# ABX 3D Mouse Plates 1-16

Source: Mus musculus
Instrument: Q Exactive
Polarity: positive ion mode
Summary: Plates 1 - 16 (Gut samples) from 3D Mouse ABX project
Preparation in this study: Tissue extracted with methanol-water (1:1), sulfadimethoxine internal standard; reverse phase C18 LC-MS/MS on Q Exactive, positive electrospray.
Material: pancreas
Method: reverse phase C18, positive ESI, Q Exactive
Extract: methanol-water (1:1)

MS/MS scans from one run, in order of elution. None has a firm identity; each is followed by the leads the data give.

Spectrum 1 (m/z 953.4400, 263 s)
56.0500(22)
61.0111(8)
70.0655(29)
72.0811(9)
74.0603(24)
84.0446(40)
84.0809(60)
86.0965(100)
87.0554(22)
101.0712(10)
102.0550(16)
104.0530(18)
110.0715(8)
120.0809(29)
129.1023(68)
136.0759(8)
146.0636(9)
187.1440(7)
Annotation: Small ions: 136.0759 C8H10NO+, 129.1023 C6H13N2O+, 120.0809 C8H10N+, 110.0715 C5H8N3+, 102.0550 C4H8NO2+, 101.0712 C4H9N2O+, 87.0554 C3H7N2O+, 86.0965 C5H12N+, 84.0809 C5H10N+, 84.0446 C4H6NO+, 74.0603 C3H8NO+, 72.0811 C4H10N+, 70.0655 C4H8N+, 56.0500 C3H6N+.

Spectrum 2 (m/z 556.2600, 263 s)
51.0469(6)
86.0964(36) [C5H12N+]
91.0543(7) [C7H7+]
104.1070(100) [C5H14NO+]
184.0737(17) [C9H12O4+•]
373.1989(12) [C26H29S+]
382.9234(9)
392.0760(9)
497.1927(42)
530.9907(10)
Annotation: Tentative composition C27H42NO9S+. A better scan would help confirm this. (p = 0.73).
Chance of each structure for C27H41NO9S [M+H]+: CSCCNC(=O)C(C)CCCC1(C)CCc2cc(OC3OC(C(=O)O)C(O)C(O)C3O)c(C)c(C)c2O1 (in silico): 10% | none of these: 90%

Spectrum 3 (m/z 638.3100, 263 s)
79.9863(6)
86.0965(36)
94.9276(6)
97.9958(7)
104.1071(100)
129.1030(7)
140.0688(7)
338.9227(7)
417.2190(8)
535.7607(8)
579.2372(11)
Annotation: Precursor loses C3H9N to 579.2372. Small ions: 129.1030 C6H13N2O+, 104.1071 C5H14NO+, 86.0965 C5H12N+.

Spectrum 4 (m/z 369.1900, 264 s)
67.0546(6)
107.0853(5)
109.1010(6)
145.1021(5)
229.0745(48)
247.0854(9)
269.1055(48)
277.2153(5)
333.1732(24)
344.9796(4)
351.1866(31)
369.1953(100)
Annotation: Small ions: 145.1021 C11H13+, 109.1010 C8H13+, 107.0853 C8H11+, 67.0546 C5H7+.

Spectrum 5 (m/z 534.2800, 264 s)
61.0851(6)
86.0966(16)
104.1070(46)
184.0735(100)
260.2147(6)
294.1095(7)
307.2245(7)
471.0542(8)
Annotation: Tentative formulas, best first: C23H46NNaO9P+, score 0.62. If right, neutral C23H46NO9P, [M+Na]+. If C23H46NNaO9P+: fragments: 307.2245 C17H32NaO3+, 294.1095 C11H21NO6P+, 104.1070 C5H14NO+, 86.0966 C5H12N+.

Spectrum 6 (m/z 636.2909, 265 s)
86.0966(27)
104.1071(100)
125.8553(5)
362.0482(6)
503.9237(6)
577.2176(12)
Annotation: Precursor loses C3H9N to 577.2176. Small ions: 104.1071 C5H14NO+, 86.0966 C5H12N+. Tentative formulas, best first: C30H48NNaO10P+, score 0.34.

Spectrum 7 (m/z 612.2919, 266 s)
60.9549(3)
65.8859(3)
70.0654(5) [C4H8N+]
86.0965(40) [C5H12N+]
91.9622(4)
104.1069(100) [C5H14NO+]
120.0660(4) [C4H10NO3+]
146.9818(27) [C2H5NaO4P+]
184.0750(5) [C12H10NO+]
378.0600(5) [C13H17NO10P+]
429.2249(46)
553.2176(37) [C25H39NaO10P+]
Annotation: Tentative composition C28H48NNaO10P+. (p = 0.66)

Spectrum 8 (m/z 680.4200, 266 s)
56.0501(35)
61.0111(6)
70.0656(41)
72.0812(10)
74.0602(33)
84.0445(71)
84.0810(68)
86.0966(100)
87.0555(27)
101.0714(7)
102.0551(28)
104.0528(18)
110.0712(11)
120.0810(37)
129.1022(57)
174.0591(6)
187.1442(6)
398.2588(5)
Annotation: Small ions: 129.1022 C6H13N2O+, 120.0810 C8H10N+, 110.0712 C5H8N3+, 102.0551 C4H8NO2+, 101.0714 C4H9N2O+, 87.0555 C3H7N2O+, 86.0966 C5H12N+, 84.0810 C5H10N+, 84.0445 C4H6NO+, 74.0602 C3H8NO+, 72.0812 C4H10N+, 70.0656 C4H8N+, 56.0501 C3H6N+.

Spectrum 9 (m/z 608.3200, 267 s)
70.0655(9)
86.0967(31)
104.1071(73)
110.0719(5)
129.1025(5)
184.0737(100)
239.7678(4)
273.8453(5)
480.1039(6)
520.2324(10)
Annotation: Small ions: 104.1071 C5H14NO+, 86.0967 C5H12N+, 70.0655 C4H8N+.

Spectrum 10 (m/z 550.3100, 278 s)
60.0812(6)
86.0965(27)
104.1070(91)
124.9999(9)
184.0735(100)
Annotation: Small ions: 104.1070 C5H14NO+, 86.0965 C5H12N+, 60.0812 C3H10N+.

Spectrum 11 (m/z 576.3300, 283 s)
60.0813(7) [C3H10N+]
86.0966(23) [C5H12N+]
104.1070(94) [C5H14NO+]
125.0001(9) [C2H6O4P+]
184.0735(100) [C5H15NO4P+]
558.3187(5) [C28H49NO8P+]
Annotation: Likely formula C28H50NO9P ([M+H]+, ion C28H51NO9P+). Likely class: Glycerophospholipids. (p = 0.98)

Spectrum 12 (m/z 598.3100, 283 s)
86.0965(20) [C5H12N+]
104.1070(100) [C5H14NO+]
146.9817(7) [C2H5NaO4P+]
184.0738(10)
415.2462(15)
539.2381(26) [C25H41NaO9P+]
Annotation: Tentative composition C28H50NNaO9P+. Likely class: Glycerophospholipids. (p = 0.59)

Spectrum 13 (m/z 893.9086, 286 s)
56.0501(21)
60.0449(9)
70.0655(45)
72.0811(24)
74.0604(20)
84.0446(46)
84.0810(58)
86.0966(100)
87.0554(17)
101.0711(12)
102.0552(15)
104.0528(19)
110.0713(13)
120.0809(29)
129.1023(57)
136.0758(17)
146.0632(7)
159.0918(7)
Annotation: Small ions: 159.0918 C10H11N2+, 136.0758 C8H10NO+, 129.1023 C6H13N2O+, 120.0809 C8H10N+, 110.0713 C5H8N3+, 102.0552 C4H8NO2+, 101.0711 C4H9N2O+, 87.0554 C3H7N2O+, 86.0966 C5H12N+, 84.0810 C5H10N+, 84.0446 C4H6NO+, 74.0604 C3H8NO+, 72.0811 C4H10N+, 70.0655 C4H8N+, 60.0449 C2H6NO+, 56.0501 C3H6N+.

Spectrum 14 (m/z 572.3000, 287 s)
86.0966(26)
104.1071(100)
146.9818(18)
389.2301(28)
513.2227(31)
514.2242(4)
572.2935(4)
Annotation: Small ions: 104.1071 C5H14NO+, 86.0966 C5H12N+.

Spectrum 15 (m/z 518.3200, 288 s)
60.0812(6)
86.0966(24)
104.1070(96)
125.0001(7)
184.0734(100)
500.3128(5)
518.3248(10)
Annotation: Small ions: 104.1070 C5H14NO+, 86.0966 C5H12N+, 60.0812 C3H10N+.

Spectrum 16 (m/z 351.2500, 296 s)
55.0547(30) [C4H7+]
67.0546(100) [C5H7+]
69.0701(30) [C5H9+]
71.0859(76) [C5H11+]
79.0545(59) [C6H7+]
81.0702(76) [C6H9+]
93.0700(59) [C7H9+]
95.0492(31) [C6H7O+]
95.0856(39) [C7H11+]
99.0806(69) [C6H11O+]
105.0700(30) [C8H9+]
107.0857(75) [C8H11+]
109.1012(55) [C8H13+]
133.1013(36) [C10H13+]
135.1169(34) [C10H15+]
151.1120(41) [C10H15O+]
277.2163(74) [C18H29O2+]
351.2534(35) [C21H35O4+ precursor]
Annotation: Tentative composition C21H35O4+. (p = 0.80)

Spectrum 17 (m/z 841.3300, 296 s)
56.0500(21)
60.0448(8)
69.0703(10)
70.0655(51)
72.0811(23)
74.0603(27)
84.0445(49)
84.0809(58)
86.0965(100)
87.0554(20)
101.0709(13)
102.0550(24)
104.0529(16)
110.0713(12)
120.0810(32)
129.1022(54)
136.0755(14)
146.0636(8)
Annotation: Small ions: 129.1022 C6H13N2O+, 120.0810 C8H10N+, 110.0713 C5H8N3+, 102.0550 C4H8NO2+, 101.0709 C4H9N2O+, 87.0554 C3H7N2O+, 86.0965 C5H12N+, 84.0809 C5H10N+, 84.0445 C4H6NO+, 74.0603 C3H8NO+, 72.0811 C4H10N+, 70.0655 C4H8N+, 69.0703 C5H9+, 60.0448 C2H6NO+, 56.0500 C3H6N+.

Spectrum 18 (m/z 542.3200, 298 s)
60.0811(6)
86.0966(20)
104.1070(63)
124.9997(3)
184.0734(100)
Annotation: Small ions: 104.1070 C5H14NO+, 86.0966 C5H12N+, 60.0811 C3H10N+. Tentative formulas, best first: C26H50NNaO7P+, score 0.50.

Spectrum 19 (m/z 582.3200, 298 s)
70.9920(9)
74.0615(6)
86.0964(27) [C5H12N+]
104.1071(100) [C5H14NO+]
126.8411(7)
130.0948(7)
146.9818(30) [C2H5NaO4P+]
184.0739(7)
239.7272(6)
303.9962(8)
387.2971(7)
399.2513(27)
400.2577(8)
523.2432(31) [C25H41NaO8P+]
Annotation: A weak lead: PC 20:3, C28H50NO8P, [M+Na]+. (p = 0.57)

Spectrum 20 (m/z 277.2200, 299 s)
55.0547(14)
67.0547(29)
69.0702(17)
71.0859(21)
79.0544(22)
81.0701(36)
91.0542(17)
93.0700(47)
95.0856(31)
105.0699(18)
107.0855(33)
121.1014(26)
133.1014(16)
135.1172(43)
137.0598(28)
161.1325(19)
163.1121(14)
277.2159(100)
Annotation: Small ions: 71.0859 C5H11+, 69.0702 C5H9+, 67.0547 C5H7+, 55.0547 C4H7+. Tentative formulas, best first: C15H33O2S+, score 0.22.

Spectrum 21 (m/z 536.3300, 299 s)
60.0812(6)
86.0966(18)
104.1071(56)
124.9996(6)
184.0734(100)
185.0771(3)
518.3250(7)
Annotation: Small ions: 104.1071 C5H14NO+, 86.0966 C5H12N+, 60.0812 C3H10N+.

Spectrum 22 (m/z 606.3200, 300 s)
86.0965(25) [C5H12N+]
104.1070(100) [C5H14NO+]
146.9819(13) [C2H5NaO4P+]
423.2491(16)
547.2422(25) [C27H41NaO8P+]
Annotation: A weak lead: LPC 22:6;O, C30H50NO8P, [M+Na]+. (p = 0.59)

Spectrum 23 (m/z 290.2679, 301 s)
56.0499(7) [C3H6N+]
57.0703(4) [C4H9+]
58.0655(5) [C3H8N+]
67.0545(2) [C5H7+]
71.0858(2) [C5H11+]
74.0604(8) [C3H8NO+]
88.0759(11) [C4H10NO+]
91.0544(2)
105.0700(2) [C8H9+]
117.0698(2)
118.0862(3) [C5H12NO2+]
122.0810(5) [C4H12NO3+]
145.1018(2)
242.2250(2)
242.2481(40) [C15H32NO+]
243.2535(2)
272.2590(2)
290.2690(100) [C16H36NO3+ precursor]
Annotation: Likely formula C16H35NO3 ([M+H]+, ion C16H36NO3+). Likely class: Organonitrogen compounds. (p = 0.88).
Chance of each structure for C16H35NO3 [M+H]+: N,N-bis(2-hydroxyethyl)dodecan-1-amine oxide, CCCCCCCCCCCC[N+]([O-])(CCO)CCO: 49% | none of these: 51%

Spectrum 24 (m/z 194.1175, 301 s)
58.0657(22) [C3H8N+]
107.0491(5) [C7H7O+]
135.0442(70) [C8H7O2+]
194.1177(100) [C11H16NO2+ precursor]
Annotation: Tentatively (4-carboxyphenyl)methyl-trimethylazanium, C[N+](C)(C)Cc1ccc(C(=O)O)cc1 (C11H16NO2, [M]+). (p = 0.58).
Chance of each structure for C11H16NO2 [M]+: (4-carboxyphenyl)methyl-trimethylazanium, C[N+](C)(C)Cc1ccc(C(=O)O)cc1: 58% | (3-carboxyphenyl)methyl-trimethylazanium, C[N+](C)(C)Cc1cccc(C(=O)O)c1: 6% | none of these: 36%

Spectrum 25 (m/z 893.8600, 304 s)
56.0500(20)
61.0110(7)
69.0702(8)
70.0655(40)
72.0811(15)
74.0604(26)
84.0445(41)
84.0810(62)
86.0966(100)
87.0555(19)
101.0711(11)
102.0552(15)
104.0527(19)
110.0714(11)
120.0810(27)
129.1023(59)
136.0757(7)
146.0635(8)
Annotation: Small ions: 136.0757 C8H10NO+, 129.1023 C6H13N2O+, 120.0810 C8H10N+, 110.0714 C5H8N3+, 102.0552 C4H8NO2+, 101.0711 C4H9N2O+, 87.0555 C3H7N2O+, 86.0966 C5H12N+, 84.0810 C5H10N+, 84.0445 C4H6NO+, 74.0604 C3H8NO+, 72.0811 C4H10N+, 70.0655 C4H8N+, 69.0702 C5H9+, 56.0500 C3H6N+.
